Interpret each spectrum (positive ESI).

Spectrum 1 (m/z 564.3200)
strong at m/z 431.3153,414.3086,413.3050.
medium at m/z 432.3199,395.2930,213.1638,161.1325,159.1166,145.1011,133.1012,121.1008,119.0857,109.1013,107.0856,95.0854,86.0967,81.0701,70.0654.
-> C27H50NO9S+; most likely C27H46O9S as [M+NH4]+. No structure assigned. Retention 3.9 min.

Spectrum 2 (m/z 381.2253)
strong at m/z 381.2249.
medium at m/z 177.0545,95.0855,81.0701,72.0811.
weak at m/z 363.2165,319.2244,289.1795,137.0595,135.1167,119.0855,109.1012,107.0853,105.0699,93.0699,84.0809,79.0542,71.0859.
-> Precursor loses H2O to 363.2165. Low-mass fragments fit 135.1167 C10H15+, 119.0855 C9H11+, 109.1012 C8H13+, 107.0853 C8H11+, 105.0699 C8H9+, 95.0855 C7H11+, 93.0699 C7H9+, 84.0809 C5H10N+, 81.0701 C6H9+, 79.0542 C6H7+, 72.0811 C4H10N+, 71.0859 C5H11+. Retention 3.9 min.

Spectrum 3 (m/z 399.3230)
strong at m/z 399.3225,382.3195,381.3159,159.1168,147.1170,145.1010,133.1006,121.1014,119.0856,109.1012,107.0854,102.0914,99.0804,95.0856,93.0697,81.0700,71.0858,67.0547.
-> Low-mass fragments fit 159.1168 C12H15+, 147.1170 C11H15+, 145.1010 C11H13+, 119.0856 C9H11+, 109.1012 C8H13+, 107.0854 C8H11+, 95.0856 C7H11+, 93.0697 C7H9+, 81.0700 C6H9+, 71.0858 C5H11+, 67.0547 C5H7+. Retention 3.9 min.

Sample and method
Organism: Mus musculus
Mass spectrometer: Q Exactive
Preparation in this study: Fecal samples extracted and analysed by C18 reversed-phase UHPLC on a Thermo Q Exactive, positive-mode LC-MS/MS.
Sample: strain: C57BL/6N; medium: regular chow diet; latitude and longitude as deposited: 42.06 N, 87.67 W; treatment: control (no sleep disruption); method: C18 RP UHPLC, Q Exactive, positive mode; material: feces; time: before sleep disruption
Study: ONR MouseStudy
Accession: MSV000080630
